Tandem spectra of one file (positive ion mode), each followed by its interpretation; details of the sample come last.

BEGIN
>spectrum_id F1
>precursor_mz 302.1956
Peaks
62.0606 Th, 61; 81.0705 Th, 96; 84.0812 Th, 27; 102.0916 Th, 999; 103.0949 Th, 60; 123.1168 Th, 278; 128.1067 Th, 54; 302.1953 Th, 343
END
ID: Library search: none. No formula scored well. Low-mass fragments fit 123.1168 C9H15+, 102.0916 C5H12NO+, 81.0705 C6H9+, 62.0606 C2H8NO+. tR 8.1 min.

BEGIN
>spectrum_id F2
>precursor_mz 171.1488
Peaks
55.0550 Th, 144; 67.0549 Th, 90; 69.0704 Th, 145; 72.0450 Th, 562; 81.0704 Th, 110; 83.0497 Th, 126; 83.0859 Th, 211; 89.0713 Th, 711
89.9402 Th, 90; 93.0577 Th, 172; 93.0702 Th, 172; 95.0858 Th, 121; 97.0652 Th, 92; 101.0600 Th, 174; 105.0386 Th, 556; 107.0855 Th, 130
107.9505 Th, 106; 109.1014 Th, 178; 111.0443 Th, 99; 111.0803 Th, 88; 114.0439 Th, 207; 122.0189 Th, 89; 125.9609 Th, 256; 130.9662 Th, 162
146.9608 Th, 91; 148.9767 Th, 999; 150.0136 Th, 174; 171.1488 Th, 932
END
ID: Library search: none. No formula scored well. Low-mass fragments fit 109.1014 C8H13+, 97.0652 C6H9O+, 95.0858 C7H11+, 89.0713 C3H9N2O+, 83.0859 C6H11+, 83.0497 C5H7O+, 81.0704 C6H9+, 72.0450 C3H6NO+, 69.0704 C5H9+, 67.0549 C5H7+, 55.0550 C4H7+. tR 8.0 min.

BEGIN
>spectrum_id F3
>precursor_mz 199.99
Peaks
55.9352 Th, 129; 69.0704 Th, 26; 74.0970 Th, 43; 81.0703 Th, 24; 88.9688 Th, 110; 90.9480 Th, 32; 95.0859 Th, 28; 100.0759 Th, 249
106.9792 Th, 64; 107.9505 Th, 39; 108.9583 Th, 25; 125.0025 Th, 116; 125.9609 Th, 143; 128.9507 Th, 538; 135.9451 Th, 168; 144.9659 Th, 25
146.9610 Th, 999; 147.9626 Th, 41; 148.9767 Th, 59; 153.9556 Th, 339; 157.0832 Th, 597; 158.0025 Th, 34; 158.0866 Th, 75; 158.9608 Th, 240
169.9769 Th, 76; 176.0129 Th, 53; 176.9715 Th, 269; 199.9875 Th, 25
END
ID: Likely inorganic or metal-containing ion. tR 8.3 min.

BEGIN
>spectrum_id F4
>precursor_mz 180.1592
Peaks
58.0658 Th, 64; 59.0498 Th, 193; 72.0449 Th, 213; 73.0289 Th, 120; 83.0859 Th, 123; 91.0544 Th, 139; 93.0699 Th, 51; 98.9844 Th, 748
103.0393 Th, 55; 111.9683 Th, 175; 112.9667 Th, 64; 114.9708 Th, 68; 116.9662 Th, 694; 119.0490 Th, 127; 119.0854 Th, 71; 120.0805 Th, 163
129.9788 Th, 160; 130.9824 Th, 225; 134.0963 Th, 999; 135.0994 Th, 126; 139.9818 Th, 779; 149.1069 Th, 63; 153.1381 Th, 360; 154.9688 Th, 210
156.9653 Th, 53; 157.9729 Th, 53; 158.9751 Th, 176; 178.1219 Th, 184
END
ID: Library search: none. No formula scored well. tR 8.0 min.

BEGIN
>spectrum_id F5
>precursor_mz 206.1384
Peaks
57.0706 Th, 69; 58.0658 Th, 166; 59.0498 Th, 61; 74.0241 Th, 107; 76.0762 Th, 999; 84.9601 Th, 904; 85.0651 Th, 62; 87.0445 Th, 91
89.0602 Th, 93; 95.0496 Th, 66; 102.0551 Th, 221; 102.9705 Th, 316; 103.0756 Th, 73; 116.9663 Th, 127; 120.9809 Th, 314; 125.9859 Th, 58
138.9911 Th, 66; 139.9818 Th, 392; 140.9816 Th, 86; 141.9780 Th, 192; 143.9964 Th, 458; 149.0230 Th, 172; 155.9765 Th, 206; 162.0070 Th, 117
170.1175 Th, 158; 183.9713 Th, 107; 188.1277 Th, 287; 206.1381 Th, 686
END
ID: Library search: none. No formula scored well. Low-mass fragments fit 103.0756 C5H11O2+, 102.0551 C4H8NO2+, 89.0602 C4H9O2+, 87.0445 C4H7O2+, 85.0651 C5H9O+, 76.0762 C3H10NO+, 74.0241 C2H4NO2+, 59.0498 C3H7O+, 58.0658 C3H8N+, 57.0706 C4H9+. tR 8.2 min.

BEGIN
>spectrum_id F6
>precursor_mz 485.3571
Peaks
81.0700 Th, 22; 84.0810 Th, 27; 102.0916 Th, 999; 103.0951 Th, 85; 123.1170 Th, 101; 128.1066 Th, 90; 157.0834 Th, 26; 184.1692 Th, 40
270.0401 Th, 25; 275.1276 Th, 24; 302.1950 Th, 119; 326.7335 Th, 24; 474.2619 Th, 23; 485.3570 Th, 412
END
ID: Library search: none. No formula scored well. Low-mass fragments fit 123.1170 C9H15+, 102.0916 C5H12NO+. tR 8.1 min.

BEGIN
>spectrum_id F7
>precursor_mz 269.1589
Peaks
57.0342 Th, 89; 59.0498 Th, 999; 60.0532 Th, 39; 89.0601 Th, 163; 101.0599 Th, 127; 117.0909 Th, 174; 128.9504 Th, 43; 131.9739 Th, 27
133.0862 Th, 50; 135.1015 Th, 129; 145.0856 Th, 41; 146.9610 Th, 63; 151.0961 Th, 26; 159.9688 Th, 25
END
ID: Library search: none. No formula scored well. Low-mass fragments fit 135.1015 C6H15O3+, 101.0599 C5H9O2+, 89.0601 C4H9O2+, 59.0498 C3H7O+, 57.0342 C3H5O+. tR 8.2 min.

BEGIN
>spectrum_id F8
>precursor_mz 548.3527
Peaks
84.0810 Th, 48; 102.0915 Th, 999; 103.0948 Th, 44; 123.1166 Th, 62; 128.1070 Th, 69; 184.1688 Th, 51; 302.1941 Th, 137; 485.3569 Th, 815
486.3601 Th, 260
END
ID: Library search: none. No formula scored well. Low-mass fragments fit 128.1070 C7H14NO+, 123.1166 C9H15+, 102.0915 C5H12NO+. tR 8.1 min.

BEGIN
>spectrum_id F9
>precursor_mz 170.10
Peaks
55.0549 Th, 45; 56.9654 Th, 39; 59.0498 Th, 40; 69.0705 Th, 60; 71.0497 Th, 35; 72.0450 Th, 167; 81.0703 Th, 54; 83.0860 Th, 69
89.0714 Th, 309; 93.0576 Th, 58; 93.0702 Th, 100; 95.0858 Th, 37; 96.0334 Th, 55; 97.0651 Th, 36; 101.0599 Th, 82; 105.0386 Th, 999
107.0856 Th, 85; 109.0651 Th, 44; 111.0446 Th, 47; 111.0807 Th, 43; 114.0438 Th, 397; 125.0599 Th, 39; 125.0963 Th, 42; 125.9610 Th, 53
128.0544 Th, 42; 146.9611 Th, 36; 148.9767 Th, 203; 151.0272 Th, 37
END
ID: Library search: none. No formula scored well. Low-mass fragments fit 107.0856 C8H11+, 93.0702 C7H9+, 89.0714 C3H9N2O+, 83.0860 C6H11+, 81.0703 C6H9+, 69.0705 C5H9+. tR 8.2 min.

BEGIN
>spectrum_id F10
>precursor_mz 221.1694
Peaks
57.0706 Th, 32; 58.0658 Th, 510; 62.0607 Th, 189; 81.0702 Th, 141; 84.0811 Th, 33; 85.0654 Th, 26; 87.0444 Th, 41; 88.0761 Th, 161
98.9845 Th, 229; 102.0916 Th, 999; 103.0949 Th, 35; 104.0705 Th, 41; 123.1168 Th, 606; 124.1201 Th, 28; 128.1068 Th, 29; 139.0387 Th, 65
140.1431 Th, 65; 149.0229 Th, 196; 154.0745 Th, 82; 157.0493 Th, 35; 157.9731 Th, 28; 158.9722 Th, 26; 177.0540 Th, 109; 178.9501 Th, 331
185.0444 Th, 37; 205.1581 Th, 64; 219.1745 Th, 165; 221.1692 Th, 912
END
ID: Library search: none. No formula scored well. Low-mass fragments fit 102.0916 C5H12NO+, 88.0761 C4H10NO+, 62.0607 C2H8NO+, 58.0658 C3H8N+. tR 8.2 min.

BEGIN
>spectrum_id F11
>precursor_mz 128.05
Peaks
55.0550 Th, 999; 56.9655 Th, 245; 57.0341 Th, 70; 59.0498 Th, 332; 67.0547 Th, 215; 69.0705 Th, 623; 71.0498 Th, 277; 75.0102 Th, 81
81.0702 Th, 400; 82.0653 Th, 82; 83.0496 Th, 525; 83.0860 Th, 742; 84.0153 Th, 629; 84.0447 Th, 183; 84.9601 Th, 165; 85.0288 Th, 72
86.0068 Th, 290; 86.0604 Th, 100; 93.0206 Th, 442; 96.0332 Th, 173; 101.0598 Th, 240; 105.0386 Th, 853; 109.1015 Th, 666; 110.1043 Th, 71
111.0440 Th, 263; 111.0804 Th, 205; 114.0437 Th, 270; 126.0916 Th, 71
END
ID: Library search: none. No formula scored well. tR 8.1 min.

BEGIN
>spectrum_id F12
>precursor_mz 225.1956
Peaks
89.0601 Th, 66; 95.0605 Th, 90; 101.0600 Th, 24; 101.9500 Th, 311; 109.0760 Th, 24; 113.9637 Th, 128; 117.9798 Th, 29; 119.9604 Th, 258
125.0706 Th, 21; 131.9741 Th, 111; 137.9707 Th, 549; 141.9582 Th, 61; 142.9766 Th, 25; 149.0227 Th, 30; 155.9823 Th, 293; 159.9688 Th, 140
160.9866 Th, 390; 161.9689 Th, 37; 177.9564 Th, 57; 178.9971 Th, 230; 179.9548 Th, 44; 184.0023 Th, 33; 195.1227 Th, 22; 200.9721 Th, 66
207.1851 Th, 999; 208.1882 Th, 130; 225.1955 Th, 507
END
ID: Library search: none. No formula scored well. Low-mass fragments fit 95.0605 C5H7N2+. tR 8.1 min.

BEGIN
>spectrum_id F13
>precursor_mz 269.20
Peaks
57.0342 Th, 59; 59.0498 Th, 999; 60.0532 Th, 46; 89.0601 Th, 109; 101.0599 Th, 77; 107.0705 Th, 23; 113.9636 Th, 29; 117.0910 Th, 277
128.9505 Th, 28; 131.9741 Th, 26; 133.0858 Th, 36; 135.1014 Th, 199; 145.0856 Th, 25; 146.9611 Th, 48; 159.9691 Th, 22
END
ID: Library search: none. No formula scored well. Low-mass fragments fit 59.0498 C3H7O+, 57.0342 C3H5O+. tR 8.2 min.

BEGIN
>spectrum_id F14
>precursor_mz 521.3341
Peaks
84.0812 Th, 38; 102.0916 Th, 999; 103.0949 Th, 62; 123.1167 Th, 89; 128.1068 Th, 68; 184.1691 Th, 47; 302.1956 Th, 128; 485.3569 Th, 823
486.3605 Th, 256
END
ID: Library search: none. No formula scored well. Low-mass fragments fit 123.1167 C9H15+, 102.0916 C5H12NO+. tR 8.1 min.

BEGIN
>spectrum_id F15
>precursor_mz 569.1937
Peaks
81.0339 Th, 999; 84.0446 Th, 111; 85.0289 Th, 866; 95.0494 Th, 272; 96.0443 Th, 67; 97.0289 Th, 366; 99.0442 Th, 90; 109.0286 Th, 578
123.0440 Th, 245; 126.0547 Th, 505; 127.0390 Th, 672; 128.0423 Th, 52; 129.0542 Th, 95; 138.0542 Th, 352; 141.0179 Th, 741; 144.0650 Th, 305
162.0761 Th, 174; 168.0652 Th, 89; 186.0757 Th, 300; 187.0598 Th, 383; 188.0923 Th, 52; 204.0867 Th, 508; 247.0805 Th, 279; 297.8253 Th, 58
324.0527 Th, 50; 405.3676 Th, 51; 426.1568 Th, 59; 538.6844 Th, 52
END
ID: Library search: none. No formula scored well. Low-mass fragments fit 127.0390 C6H7O3+, 109.0286 C6H5O2+, 99.0442 C5H7O2+, 97.0289 C5H5O2+, 96.0443 C5H6NO+, 95.0494 C6H7O+, 85.0289 C4H5O2+, 84.0446 C4H6NO+, 81.0339 C5H5O+. tR 8.0 min.

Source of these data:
Sample origin: Streptomyces griseoflavus
Mass spectrometer: Q Exactive
Study design: LC-MS analysis of a liquid chromatography purified hormaomycin sample from Streptomyces griseoflavus W384. The single run serves as a reference for the natural product hormaomycin.
Preparation in this study: LC-purified hormaomycin analysed on a Q Exactive mass spectrometer.
Material: hormaomycin (LC purified)
Method: Q Exactive
Strain: W384
Run type: standard
Title: hormaomycin (Streptomyces griseoflavus W384)
